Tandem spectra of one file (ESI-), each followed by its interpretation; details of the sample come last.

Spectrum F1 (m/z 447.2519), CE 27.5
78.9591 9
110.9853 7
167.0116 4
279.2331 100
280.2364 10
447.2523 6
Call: Tentatively CCCCCC=CCC=CCCCCCCCC(=O)OCC(O)COP(=O)(O)OC or a related isomer (C22H41O7P, [M-H]-). Likely class: Glycerophospholipids. (p = 0.55).
Peak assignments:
78.9591 O3P-
110.9853 CH4O4P-
167.0116 C4H8O5P-
279.2331 C18H31O2- (C4H9O5P lost)
447.2523 C22H40O7P- (precursor)
Possible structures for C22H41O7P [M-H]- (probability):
CCCCCC=CCC=CCCCCCCCC(=O)OCC(O)COP(=O)(O)OC, p=55%
CCCCCC=CCC=CCCCCCCCC(=O)OC(CO)COP(=O)(O)OC (in silico), p=6%
other, p=39%

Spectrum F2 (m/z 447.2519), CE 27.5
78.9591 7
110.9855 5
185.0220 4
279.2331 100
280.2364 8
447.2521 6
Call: Tentatively CCCCCC=CCC=CCCCCCCCC(=O)OCC(O)COP(=O)(O)OC or a related isomer (C22H41O7P, [M-H]-). Likely class: Glycerophospholipids. (p = 0.56).
Peak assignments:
78.9591 O3P-
110.9855 CH4O4P-
185.0220 C4H10O6P-
279.2331 C18H31O2- (C4H9O5P lost)
447.2521 C22H40O7P- (precursor)
Possible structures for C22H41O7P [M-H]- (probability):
CCCCCC=CCC=CCCCCCCCC(=O)OCC(O)COP(=O)(O)OC, p=56%
CCCCCC=CCC=CCCCCCCCC(=O)OC(CO)COP(=O)(O)OC (in silico), p=6%
other, p=38%

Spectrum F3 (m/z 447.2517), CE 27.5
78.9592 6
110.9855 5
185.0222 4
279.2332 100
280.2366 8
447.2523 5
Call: Tentatively CCCCCC=CCC=CCCCCCCCC(=O)OCC(O)COP(=O)(O)OC or a related isomer (C22H41O7P, [M-H]-). Likely class: Glycerophospholipids. (p = 0.56).
Peak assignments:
78.9592 O3P-
110.9855 CH4O4P-
185.0222 C4H10O6P-
279.2332 C18H31O2- (C4H9O5P lost)
447.2523 C22H40O7P- (precursor)
Possible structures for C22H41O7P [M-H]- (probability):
CCCCCC=CCC=CCCCCCCCC(=O)OCC(O)COP(=O)(O)OC, p=56%
CCCCCC=CCC=CCCCCCCCC(=O)OC(CO)COP(=O)(O)OC (in silico), p=6%
other, p=38%

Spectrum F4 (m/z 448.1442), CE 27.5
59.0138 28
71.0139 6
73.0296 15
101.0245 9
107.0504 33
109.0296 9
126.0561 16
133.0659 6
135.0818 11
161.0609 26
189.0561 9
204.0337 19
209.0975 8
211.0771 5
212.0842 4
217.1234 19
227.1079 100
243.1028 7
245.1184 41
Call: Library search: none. Candidate ion formulas, none certain: C22H26NO7S- (100% of fragment height). The first would be C22H27NO7S as [M-H]-. If C22H26NO7S-: assigned ions: 245.1184 C15H17O3-, 243.1028 C15H15O3-, 227.1079 C15H15O2-, 217.1234 C14H17O2-, 211.0771 C14H11O2-, 209.0975 C15H13O-, 204.0337 C7H10NO4S-, 189.0561 C11H9O3-, 161.0609 C10H9O2-, 135.0818 C9H11O-, 133.0659 C9H9O-, 126.0561 C6H8NO2-, 109.0296 C6H5O2-, 107.0504 C7H7O-, 101.0245 C4H5O3-, 73.0296 C3H5O2-, 71.0139 C3H3O2-, 59.0138 C2H3O2-.

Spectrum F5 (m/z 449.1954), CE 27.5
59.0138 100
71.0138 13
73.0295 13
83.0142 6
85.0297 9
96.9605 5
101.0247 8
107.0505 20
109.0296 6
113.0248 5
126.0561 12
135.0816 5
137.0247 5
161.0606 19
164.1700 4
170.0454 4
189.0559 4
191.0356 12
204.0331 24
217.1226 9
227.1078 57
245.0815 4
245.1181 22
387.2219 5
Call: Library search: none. No formula scored well. Small ions: 126.0561 C6H8NO2-, 109.0296 C6H5O2-, 107.0505 C7H7O-, 101.0247 C4H5O3-, 85.0297 C4H5O2-, 83.0142 C4H3O2-, 73.0295 C3H5O2-, 71.0138 C3H3O2-, 59.0138 C2H3O2-.

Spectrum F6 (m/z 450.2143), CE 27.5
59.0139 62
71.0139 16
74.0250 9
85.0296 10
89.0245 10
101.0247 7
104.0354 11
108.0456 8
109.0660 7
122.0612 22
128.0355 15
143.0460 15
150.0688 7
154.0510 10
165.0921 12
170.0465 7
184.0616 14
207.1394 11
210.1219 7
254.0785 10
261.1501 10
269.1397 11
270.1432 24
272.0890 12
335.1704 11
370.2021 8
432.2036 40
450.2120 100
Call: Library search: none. No formula scored well. Precursor loses H2O to 432.2036. Small ions: 170.0465 C7H8NO4-, 154.0510 C7H8NO3-, 143.0460 C5H7N2O3-, 128.0355 C5H6NO3-, 122.0612 C7H8NO-, 109.0660 C7H9O-, 108.0456 C6H6NO-, 104.0354 C3H6NO3-, 101.0247 C4H5O3-, 89.0245 C3H5O3-, 85.0296 C4H5O2-, 74.0250 C2H4NO2-, 71.0139 C3H3O2-, 59.0139 C2H3O2-.

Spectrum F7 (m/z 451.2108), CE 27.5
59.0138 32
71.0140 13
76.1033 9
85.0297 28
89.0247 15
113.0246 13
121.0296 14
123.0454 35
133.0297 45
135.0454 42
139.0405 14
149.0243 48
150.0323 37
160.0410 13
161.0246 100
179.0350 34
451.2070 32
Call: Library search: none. No formula scored well. Small ions: 149.0243 C8H5O3-, 139.0405 C7H7O3-, 123.0454 C7H7O2-, 113.0246 C5H5O3-, 89.0247 C3H5O3-, 85.0297 C4H5O2-, 71.0140 C3H3O2-, 59.0138 C2H3O2-.

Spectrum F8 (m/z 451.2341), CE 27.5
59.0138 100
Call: Best ion formula, uncertain: C24H35O8-. (p = 0.89).
Peak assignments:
59.0138 C2H3O2-

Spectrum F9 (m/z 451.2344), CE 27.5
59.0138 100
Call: Best ion formula, uncertain: C24H35O8-. (p = 0.89).
Peak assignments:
59.0138 C2H3O2-

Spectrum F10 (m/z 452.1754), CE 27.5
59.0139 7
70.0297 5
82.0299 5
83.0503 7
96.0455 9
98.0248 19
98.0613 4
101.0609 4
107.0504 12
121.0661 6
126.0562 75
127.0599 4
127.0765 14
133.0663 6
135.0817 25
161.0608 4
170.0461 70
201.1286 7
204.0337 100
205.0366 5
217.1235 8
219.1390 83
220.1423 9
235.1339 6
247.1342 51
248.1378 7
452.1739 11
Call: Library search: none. Candidate ion formulas, none certain: C22H30NO7S- (94% of fragment height). Small ions: 170.0461 C7H8NO4-, 135.0817 C9H11O-, 127.0765 C7H11O2-, 126.0562 C6H8NO2-, 121.0661 C8H9O-, 107.0504 C7H7O-, 98.0248 C4H4NO2-, 96.0455 C5H6NO-, 83.0503 C5H7O-, 59.0139 C2H3O2-.

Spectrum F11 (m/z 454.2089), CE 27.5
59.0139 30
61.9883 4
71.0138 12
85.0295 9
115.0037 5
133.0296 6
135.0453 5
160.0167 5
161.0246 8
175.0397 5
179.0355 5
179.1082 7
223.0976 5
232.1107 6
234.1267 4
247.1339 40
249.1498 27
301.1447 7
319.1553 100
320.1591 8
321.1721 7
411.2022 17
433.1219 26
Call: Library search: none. Candidate ion formulas, none certain: C22H32NO9- (89% of fragment height). The first would be C22H33NO9 as [M-H]-. If C22H32NO9-: peaks explained: 411.2022 C21H31O8-, 321.1721 C18H25O5-, 319.1553 C18H23O5-, 301.1447 C18H21O4-, 249.1498 C15H21O3-, 247.1339 C15H19O3-, 223.0976 C12H15O4-, 179.1082 C11H15O2-, 179.0355 C9H7O4-, 175.0397 C10H7O3-, 161.0246 C9H5O3-, 135.0453 C8H7O2-, 133.0296 C8H5O2-, 115.0037 C4H3O4-, 85.0295 C4H5O2-, 71.0138 C3H3O2-, 59.0139 C2H3O2-.

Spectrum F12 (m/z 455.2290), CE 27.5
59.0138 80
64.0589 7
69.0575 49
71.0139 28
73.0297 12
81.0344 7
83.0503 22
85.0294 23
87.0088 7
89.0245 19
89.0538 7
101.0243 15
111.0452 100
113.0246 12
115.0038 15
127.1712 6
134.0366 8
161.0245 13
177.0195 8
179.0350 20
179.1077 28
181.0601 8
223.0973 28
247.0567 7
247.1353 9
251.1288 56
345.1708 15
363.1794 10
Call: Best ion formula, uncertain: C23H35O9-. (p = 0.79).
Peak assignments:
59.0138 C2H3O2-
71.0139 C3H3O2-
73.0297 C3H5O2-
81.0344 C5H5O-
83.0503 C5H7O-
85.0294 C4H5O2-
87.0088 C3H3O3-
89.0245 C3H5O3-
101.0243 C4H5O3-
111.0452 C6H7O2-
113.0246 C5H5O3-
115.0038 C4H3O4-
161.0245 C9H5O3-
177.0195 C9H5O4-
179.0350 C9H7O4-
179.1077 C11H15O2-
223.0973 C12H15O4-
247.1353 C15H19O3-
251.1288 C14H19O4-
345.1708 C20H25O5- (C3H10O4 lost)

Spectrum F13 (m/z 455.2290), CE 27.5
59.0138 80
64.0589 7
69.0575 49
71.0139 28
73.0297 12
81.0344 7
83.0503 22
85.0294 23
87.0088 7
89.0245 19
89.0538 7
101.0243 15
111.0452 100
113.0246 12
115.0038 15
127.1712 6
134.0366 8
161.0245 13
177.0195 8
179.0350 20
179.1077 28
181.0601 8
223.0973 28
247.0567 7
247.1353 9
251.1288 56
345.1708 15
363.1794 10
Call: Best ion formula, uncertain: C23H35O9-. (p = 0.79).
Peak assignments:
59.0138 C2H3O2-
71.0139 C3H3O2-
73.0297 C3H5O2-
81.0344 C5H5O-
83.0503 C5H7O-
85.0294 C4H5O2-
87.0088 C3H3O3-
89.0245 C3H5O3-
101.0243 C4H5O3-
111.0452 C6H7O2-
113.0246 C5H5O3-
115.0038 C4H3O4-
161.0245 C9H5O3-
177.0195 C9H5O4-
179.0350 C9H7O4-
179.1077 C11H15O2-
223.0973 C12H15O4-
247.1353 C15H19O3-
251.1288 C14H19O4-
345.1708 C20H25O5- (C3H10O4 lost)

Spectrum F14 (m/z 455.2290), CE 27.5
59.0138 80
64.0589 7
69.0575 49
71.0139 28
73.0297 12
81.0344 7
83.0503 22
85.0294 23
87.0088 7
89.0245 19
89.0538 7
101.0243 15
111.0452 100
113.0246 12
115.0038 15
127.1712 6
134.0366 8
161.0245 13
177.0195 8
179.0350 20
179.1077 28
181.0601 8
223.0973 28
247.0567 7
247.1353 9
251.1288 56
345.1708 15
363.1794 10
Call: Best ion formula, uncertain: C23H35O9-. (p = 0.79).
Peak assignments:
59.0138 C2H3O2-
71.0139 C3H3O2-
73.0297 C3H5O2-
81.0344 C5H5O-
83.0503 C5H7O-
85.0294 C4H5O2-
87.0088 C3H3O3-
89.0245 C3H5O3-
101.0243 C4H5O3-
111.0452 C6H7O2-
113.0246 C5H5O3-
115.0038 C4H3O4-
161.0245 C9H5O3-
177.0195 C9H5O4-
179.0350 C9H7O4-
179.1077 C11H15O2-
223.0973 C12H15O4-
247.1353 C15H19O3-
251.1288 C14H19O4-
345.1708 C20H25O5- (C3H10O4 lost)

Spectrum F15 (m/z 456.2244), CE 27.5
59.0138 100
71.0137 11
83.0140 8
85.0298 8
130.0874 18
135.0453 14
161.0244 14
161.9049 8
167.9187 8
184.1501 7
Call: Best ion formula, uncertain: C22H34NO9-. (p = 0.68).
Peak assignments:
59.0138 C2H3O2-
71.0137 C3H3O2-
83.0140 C4H3O2-
85.0298 C4H5O2-
130.0874 C6H12NO2-
135.0453 C8H7O2-
161.0244 C9H5O3-

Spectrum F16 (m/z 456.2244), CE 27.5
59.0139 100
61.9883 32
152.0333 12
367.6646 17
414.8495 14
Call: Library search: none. Candidate ion formulas, none certain: C22H34NO9- (71% of fragment height). Small ions: 59.0139 C2H3O2-.

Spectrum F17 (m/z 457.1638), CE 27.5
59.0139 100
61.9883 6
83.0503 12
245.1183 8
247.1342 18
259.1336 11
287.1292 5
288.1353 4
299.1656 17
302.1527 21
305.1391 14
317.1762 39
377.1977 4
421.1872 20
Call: C22H30ClO8-; most likely C22H30O8 as [M+Cl]-. No structure assigned. (p = 0.89).
Peak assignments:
59.0139 C2H3O2-
83.0503 C5H7O-
245.1183 C15H17O3-
247.1342 C15H19O3-
259.1336 C16H19O3- (C6H11ClO5 lost)
287.1292 C17H19O4- (C5H11ClO4 lost)
299.1656 C19H23O3- (C3H7ClO5 lost)
302.1527 C18H22O4-•
305.1391 C17H21O5- (C5H9ClO3 lost)
317.1762 C19H25O4- (C3H5ClO4 lost)
377.1977 C21H29O6- (CHClO2 lost)
421.1872 C22H29O8- (HCl lost)

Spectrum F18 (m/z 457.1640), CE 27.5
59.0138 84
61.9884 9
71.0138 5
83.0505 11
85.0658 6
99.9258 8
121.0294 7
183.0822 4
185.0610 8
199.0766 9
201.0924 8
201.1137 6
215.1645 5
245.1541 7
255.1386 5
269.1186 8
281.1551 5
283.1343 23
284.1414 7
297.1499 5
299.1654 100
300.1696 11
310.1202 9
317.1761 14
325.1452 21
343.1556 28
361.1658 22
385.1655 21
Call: C22H30ClO8-; most likely C22H30O8 as [M+Cl]-. No structure assigned. (p = 0.85).
Peak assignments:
59.0138 C2H3O2-
71.0138 C3H3O2-
83.0505 C5H7O-
85.0658 C5H9O-
121.0294 C7H5O2-
183.0822 C13H11O-
185.0610 C12H9O2-
199.0766 C13H11O2-
201.0924 C13H13O2-
201.1137 C10H17O4-
255.1386 C17H19O2-
281.1551 C19H21O2- (C3H9ClO6 lost)
297.1499 C19H21O3- (C3H9ClO5 lost)
299.1654 C19H23O3- (C3H7ClO5 lost)
317.1761 C19H25O4- (C3H5ClO4 lost)
325.1452 C20H21O4- (C2H9ClO4 lost)
343.1556 C20H23O5- (C2H7ClO3 lost)
361.1658 C20H25O6- (C2H5ClO2 lost)
385.1655 C22H25O6- (H5ClO2 lost)

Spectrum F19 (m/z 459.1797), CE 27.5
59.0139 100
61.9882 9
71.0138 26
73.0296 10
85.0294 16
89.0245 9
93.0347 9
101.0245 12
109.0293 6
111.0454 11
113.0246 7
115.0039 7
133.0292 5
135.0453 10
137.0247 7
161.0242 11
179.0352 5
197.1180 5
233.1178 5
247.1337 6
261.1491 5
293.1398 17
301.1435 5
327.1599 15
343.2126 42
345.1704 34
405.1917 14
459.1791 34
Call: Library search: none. No formula scored well. Small ions: 115.0039 C4H3O4-, 113.0246 C5H5O3-, 111.0454 C6H7O2-, 109.0293 C6H5O2-, 101.0245 C4H5O3-, 93.0347 C6H5O-, 89.0245 C3H5O3-, 85.0294 C4H5O2-, 73.0296 C3H5O2-, 71.0138 C3H3O2-, 59.0139 C2H3O2-.

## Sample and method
Organism listed for the study: Leonurus japonicus
MS platform: Q Exactive
Title: Reference metabolome of Leonurus japonicus, several tissues, redundant spectra removed
